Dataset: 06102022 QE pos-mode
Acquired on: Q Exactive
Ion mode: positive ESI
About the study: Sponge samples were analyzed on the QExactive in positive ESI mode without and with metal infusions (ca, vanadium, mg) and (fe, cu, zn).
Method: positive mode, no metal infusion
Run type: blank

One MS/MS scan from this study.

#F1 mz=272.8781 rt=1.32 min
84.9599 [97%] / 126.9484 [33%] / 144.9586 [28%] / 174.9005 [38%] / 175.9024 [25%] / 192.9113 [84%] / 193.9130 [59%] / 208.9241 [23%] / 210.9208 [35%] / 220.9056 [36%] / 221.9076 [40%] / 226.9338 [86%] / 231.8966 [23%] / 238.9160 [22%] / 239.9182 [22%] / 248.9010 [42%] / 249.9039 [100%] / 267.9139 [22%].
Reads as inorganic or metal-containing ion.
